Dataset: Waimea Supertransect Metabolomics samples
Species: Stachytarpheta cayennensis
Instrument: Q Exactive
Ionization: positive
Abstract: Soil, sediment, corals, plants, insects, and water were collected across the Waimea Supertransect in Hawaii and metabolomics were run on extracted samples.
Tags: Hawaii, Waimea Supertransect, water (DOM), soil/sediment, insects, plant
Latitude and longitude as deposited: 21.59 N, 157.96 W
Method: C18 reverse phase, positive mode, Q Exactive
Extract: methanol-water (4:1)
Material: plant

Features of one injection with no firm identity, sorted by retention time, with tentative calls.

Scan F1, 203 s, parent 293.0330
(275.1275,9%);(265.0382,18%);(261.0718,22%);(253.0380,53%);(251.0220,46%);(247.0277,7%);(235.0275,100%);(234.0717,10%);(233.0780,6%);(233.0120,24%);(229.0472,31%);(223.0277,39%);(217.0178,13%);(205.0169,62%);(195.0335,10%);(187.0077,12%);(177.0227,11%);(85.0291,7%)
Mass differences fit CO to 265.0382, C2H2O to 251.0220, C2H4O2 to 233.0120. Ranked ion formulas (unconfirmed): C10H13O8S+ (56% of fragment height). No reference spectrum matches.

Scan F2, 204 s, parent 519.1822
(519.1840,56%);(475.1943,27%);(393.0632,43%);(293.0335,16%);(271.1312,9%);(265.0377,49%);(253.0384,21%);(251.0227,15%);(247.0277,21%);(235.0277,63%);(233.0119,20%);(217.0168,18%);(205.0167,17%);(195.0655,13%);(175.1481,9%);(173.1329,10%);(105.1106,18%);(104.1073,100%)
Tentative composition C24H32NaO11+. This scan alone may not settle the call. Some main peaks are unassigned, so the spectrum may be mixed.

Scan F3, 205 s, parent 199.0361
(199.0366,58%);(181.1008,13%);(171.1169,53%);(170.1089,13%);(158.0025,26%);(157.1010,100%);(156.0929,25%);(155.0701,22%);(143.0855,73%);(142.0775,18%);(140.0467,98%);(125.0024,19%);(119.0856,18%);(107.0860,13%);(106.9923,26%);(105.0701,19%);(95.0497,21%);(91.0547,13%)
Tentative composition C10H8NaO3+. Possibly formed in the source.

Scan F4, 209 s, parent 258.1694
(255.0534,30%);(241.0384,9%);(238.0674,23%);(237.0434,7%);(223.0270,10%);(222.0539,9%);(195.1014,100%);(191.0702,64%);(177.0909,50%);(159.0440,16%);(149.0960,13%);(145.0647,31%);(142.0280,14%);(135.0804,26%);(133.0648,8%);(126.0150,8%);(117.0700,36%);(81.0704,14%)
Ion C13H24NO4+, likely [M+NH4]+ of C13H20O4; structure open.
Peak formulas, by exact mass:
- 195.1014 = C11H15O3+ (loss of C2H9NO)
- 177.0909 = C11H13O2+ (loss of C2H11NO2)
- 149.0960 = C10H13O+
- 145.0647 = C10H9O+
- 135.0804 = C9H11O+
- 133.0648 = C9H9O+
- 117.0700 = C9H9+
- 81.0704 = C6H9+

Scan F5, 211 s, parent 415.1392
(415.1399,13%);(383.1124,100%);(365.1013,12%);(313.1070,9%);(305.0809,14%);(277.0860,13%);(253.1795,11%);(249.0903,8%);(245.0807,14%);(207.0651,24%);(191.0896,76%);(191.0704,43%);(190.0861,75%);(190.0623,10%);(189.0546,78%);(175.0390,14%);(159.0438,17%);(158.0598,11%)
Reads as calcium adduct ion (CaC16H27N2O8+).

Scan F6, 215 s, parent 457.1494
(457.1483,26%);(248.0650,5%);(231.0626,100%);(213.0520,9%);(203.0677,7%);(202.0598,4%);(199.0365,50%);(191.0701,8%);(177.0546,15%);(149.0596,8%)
Formula: undetermined. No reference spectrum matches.

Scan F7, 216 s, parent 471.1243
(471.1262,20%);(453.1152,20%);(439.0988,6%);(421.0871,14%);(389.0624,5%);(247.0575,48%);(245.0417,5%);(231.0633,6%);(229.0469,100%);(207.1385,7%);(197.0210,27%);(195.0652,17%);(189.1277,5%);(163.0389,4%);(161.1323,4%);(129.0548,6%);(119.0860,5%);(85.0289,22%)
Tentative composition C22H24NaO10+. This scan alone may not settle the call.
Peak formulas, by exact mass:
- 471.1262 = precursor
- 453.1152 = C22H22NaO9+ (loss of H2O)
- 247.0575 = C11H12NaO5+
- 245.0417 = C11H10NaO5+
- 231.0633 = C11H12NaO4+
- 229.0469 = C11H10NaO4+
- 207.1385 = C13H19O2+
- 197.0210 = C10H6NaO3+
- 195.0652 = C10H11O4+
- 189.1277 = C13H17O+
- 163.0389 = C9H7O3+
- 161.1323 = C12H17+
- 129.0548 = C6H9O3+
- 119.0860 = C9H11+
- 85.0289 = C4H5O2+

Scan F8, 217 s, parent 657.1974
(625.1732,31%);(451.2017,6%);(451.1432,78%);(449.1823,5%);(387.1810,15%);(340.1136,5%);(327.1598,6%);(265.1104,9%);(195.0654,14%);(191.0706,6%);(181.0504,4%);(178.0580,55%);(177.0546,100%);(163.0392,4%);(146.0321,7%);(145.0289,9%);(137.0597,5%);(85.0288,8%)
Mass differences fit CH4O to 625.1732. By mass alone: 85.0288 C4H5O2+. Formula: undetermined. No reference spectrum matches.

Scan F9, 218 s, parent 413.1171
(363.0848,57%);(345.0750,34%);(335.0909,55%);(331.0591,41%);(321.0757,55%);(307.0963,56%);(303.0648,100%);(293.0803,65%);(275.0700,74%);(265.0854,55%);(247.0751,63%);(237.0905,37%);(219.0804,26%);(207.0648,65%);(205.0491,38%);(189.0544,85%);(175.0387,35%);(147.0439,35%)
Likely metal adduct ion.

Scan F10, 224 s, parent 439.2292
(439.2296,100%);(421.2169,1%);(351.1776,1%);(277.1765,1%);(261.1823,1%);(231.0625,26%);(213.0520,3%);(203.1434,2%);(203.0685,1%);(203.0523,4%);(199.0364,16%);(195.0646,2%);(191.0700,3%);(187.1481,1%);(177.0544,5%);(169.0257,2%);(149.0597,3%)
Tentative composition C21H36NaO8+. This scan alone may not settle the call.
Peak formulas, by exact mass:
- 439.2296 = precursor
- 351.1776 = C17H28NaO6+ (loss of C4H8O2)
- 261.1823 = C15H26NaO2+
- 203.1434 = C14H19O+
- 203.0685 = C10H12NaO3+
- 203.0523 = C6H12NaO6+
- 195.0646 = C10H11O4+
- 191.0700 = C11H11O3+
- 187.1481 = C14H19+
- 177.0544 = C10H9O3+
- 149.0597 = C9H9O2+

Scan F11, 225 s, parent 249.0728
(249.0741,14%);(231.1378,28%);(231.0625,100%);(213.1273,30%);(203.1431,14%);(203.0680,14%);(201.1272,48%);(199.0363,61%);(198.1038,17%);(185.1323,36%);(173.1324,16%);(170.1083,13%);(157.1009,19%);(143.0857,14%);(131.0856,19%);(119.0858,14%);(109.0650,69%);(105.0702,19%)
[M+Na]+ of C11H14O5; best candidate, uncertain: Genipin, COC(=O)C1=COC(O)C2C(CO)=CCC12.
Peak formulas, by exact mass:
- 249.0741 = precursor
- 231.0625 = C11H12NaO4+ (loss of H2O)
- 203.0680 = C10H12NaO3+ (loss of CH2O2)
- 131.0856 = C10H11+
- 119.0858 = C9H11+
- 109.0650 = C7H9O+
- 105.0702 = C8H9+
Chance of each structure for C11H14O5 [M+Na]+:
- 57% Genipin, COC(=O)C1=COC(O)C2C(CO)=CCC12
- 5% COC(=O)C1=C2CCC(C)=C2C(O)OC1O
- 38% other

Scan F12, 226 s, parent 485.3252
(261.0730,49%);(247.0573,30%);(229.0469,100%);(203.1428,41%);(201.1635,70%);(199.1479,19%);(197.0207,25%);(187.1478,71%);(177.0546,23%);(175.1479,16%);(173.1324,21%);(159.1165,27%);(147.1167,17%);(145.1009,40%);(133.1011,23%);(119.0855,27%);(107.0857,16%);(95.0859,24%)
Ion C30H45O5+, likely [M+H]+ of C30H44O5; structure open. Likely class: Prenol lipids.
Peak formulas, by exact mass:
- 203.1428 = C14H19O+
- 201.1635 = C15H21+
- 199.1479 = C15H19+
- 187.1478 = C14H19+
- 177.0546 = C10H9O3+
- 175.1479 = C13H19+
- 173.1324 = C13H17+
- 159.1165 = C12H15+
- 147.1167 = C11H15+
- 145.1009 = C11H13+
- 133.1011 = C10H13+
- 119.0855 = C9H11+
- 107.0857 = C8H11+
- 95.0859 = C7H11+

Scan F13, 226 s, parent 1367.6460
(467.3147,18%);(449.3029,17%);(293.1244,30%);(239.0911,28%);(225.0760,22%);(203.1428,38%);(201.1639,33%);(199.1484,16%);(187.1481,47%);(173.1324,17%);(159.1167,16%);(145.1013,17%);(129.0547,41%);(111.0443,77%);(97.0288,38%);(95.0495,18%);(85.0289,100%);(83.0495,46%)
Tentative composition C64H103O31+.
Peak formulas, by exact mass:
- 467.3147 = C30H43O4+
- 239.0911 = C12H15O5+
- 225.0760 = C11H13O5+
- 203.1428 = C14H19O+
- 201.1639 = C15H21+
- 199.1484 = C15H19+
- 187.1481 = C14H19+
- 173.1324 = C13H17+
- 159.1167 = C12H15+
- 145.1013 = C11H13+
- 129.0547 = C6H9O3+
- 111.0443 = C6H7O2+
- 97.0288 = C5H5O2+
- 95.0495 = C6H7O+
- 85.0289 = C4H5O2+
- 83.0495 = C5H7O+

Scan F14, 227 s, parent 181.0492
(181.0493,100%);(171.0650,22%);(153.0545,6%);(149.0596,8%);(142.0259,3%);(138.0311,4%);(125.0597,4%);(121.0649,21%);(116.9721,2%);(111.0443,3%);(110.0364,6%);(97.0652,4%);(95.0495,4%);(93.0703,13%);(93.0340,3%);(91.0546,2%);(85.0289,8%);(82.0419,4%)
Ion formula C9H9O4+; adduct and structure open.
Peak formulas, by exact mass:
- 181.0493 = precursor
- 153.0545 = C8H9O3+ (loss of CO)
- 142.0259 = C6H6O4+•
- 138.0311 = C7H6O3+•
- 125.0597 = C7H9O2+ (loss of C2O2)
- 111.0443 = C6H7O2+ (loss of C3H2O2)
- 110.0364 = C6H6O2+•
- 97.0652 = C6H9O+ (loss of C3O3)
- 95.0495 = C6H7O+ (loss of C3H2O3)
- 93.0703 = C7H9+ (loss of C2O4)
- 93.0340 = C6H5O+ (loss of C3H4O3)
- 91.0546 = C7H7+ (loss of C2H2O4)
- 85.0289 = C4H5O2+ (loss of C5H4O2)

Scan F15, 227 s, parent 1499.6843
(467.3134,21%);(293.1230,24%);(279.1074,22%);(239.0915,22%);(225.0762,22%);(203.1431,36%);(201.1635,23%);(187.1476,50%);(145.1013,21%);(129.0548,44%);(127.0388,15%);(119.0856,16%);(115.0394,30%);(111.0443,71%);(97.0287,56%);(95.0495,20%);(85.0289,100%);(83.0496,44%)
By mass alone: 145.1013 C11H13+, 129.0548 C6H9O3+, 127.0388 C6H7O3+, 119.0856 C9H11+, 115.0394 C5H7O3+, 111.0443 C6H7O2+, 97.0287 C5H5O2+, 95.0495 C6H7O+, 85.0289 C4H5O2+, 83.0496 C5H7O+. Formula: undetermined. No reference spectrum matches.

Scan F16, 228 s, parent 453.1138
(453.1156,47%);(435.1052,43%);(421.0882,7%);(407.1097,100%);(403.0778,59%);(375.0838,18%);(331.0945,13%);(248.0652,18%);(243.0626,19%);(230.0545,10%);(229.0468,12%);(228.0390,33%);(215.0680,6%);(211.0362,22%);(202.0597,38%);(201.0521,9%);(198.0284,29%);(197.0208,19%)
Likely metal adduct ion.

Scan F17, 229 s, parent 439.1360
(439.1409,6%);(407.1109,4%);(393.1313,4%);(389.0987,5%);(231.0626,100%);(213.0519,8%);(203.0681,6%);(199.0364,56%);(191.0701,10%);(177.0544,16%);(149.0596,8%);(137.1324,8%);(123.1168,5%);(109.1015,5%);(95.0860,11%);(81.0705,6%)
Tentative composition C22H24NaO8+. This ion alone may not settle the call.
Peak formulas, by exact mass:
- 439.1409 = precursor
- 407.1109 = C21H20NaO7+ (loss of CH4O)
- 393.1313 = C21H22NaO6+ (loss of CH2O2)
- 231.0626 = C11H12NaO4+
- 213.0519 = C11H10NaO3+
- 203.0681 = C10H12NaO3+
- 199.0364 = C10H8NaO3+
- 191.0701 = C11H11O3+
- 177.0544 = C10H9O3+
- 149.0596 = C9H9O2+
- 137.1324 = C10H17+
- 123.1168 = C9H15+
- 109.1015 = C8H13+
- 95.0860 = C7H11+
- 81.0705 = C6H9+

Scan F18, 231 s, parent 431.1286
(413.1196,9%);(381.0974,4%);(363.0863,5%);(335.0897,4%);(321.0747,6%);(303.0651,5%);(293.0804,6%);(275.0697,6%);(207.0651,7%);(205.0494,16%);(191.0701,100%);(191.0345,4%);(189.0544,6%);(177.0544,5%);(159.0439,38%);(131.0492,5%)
Reads as calcium adduct ion (CaC16H27N2O9+).

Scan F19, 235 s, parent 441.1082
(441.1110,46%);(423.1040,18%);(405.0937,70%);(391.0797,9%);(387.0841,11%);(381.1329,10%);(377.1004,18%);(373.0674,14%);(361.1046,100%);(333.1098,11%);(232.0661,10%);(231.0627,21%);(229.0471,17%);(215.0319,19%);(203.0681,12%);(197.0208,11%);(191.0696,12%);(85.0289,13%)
By mass alone: 85.0289 C4H5O2+. Formula: undetermined. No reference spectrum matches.

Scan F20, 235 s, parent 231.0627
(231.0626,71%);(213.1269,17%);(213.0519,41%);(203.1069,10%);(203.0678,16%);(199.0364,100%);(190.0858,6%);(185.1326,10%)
Ion C11H12NaO4+, likely [M+Na]+ of C11H12O4; structure open. This scan alone may not settle the call.
Peak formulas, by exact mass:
- 231.0626 = precursor
- 213.0519 = C11H10NaO3+ (loss of H2O)
- 203.0678 = C10H12NaO3+ (loss of CO)
- 199.0364 = C10H8NaO3+ (loss of CH4O)

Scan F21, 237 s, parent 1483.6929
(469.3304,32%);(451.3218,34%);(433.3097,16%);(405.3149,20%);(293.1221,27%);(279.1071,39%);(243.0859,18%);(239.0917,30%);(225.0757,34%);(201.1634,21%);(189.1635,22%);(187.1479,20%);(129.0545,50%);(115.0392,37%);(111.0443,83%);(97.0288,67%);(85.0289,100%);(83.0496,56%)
By mass alone: 129.0545 C6H9O3+, 115.0392 C5H7O3+, 111.0443 C6H7O2+, 97.0288 C5H5O2+, 85.0289 C4H5O2+, 83.0496 C5H7O+. Formula: undetermined. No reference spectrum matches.

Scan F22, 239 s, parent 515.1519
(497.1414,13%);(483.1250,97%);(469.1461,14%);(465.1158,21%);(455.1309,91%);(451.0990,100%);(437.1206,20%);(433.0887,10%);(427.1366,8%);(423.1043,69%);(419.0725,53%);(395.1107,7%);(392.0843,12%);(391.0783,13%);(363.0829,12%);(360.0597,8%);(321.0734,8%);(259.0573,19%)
Tentative composition C24H28NaO11+. This ion alone may not settle the call.
Peak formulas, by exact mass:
- 497.1414 = C24H26NaO10+ (loss of H2O)
- 469.1461 = C23H26NaO9+ (loss of CH2O2)
- 455.1309 = C22H24NaO9+ (loss of C2H4O2)
- 437.1206 = C22H22NaO8+ (loss of C2H6O3)
- 427.1366 = C21H24NaO8+ (loss of C3H4O3)
- 423.1043 = C21H20NaO8+ (loss of C3H8O3)
- 395.1107 = C20H20NaO7+
- 321.0734 = C17H14NaO5+
- 259.0573 = C12H12NaO5+

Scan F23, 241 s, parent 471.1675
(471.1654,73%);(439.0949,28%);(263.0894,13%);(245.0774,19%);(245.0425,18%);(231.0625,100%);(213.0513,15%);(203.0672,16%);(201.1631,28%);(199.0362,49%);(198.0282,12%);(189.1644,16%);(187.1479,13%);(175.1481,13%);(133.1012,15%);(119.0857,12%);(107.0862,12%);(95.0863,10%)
By mass alone: 133.1012 C10H13+, 119.0857 C9H11+. Formula: undetermined. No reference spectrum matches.

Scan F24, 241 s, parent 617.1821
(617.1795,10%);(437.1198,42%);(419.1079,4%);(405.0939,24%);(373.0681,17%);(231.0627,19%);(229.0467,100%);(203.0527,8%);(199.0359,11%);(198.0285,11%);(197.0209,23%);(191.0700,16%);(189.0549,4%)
Ion C28H34NaO14+, likely [M+Na]+ of C28H34O14; structure open.
Peak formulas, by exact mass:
- 617.1795 = precursor
- 437.1198 = C22H22NaO8+
- 405.0939 = C21H18NaO7+
- 231.0627 = C11H12NaO4+
- 229.0467 = C11H10NaO4+
- 203.0527 = C6H12NaO6+
- 199.0359 = C10H8NaO3+
- 198.0285 = C10H7NaO3+•
- 197.0209 = C10H6NaO3+
- 191.0700 = C11H11O3+
- 189.0549 = C11H9O3+

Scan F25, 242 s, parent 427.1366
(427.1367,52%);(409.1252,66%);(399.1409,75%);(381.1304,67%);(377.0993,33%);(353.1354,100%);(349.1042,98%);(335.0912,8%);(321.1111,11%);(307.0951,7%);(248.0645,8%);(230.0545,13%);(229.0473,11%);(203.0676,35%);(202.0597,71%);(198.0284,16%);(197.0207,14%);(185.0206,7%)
Reads as calcium adduct ion (CaC15H28N2O8Na+).
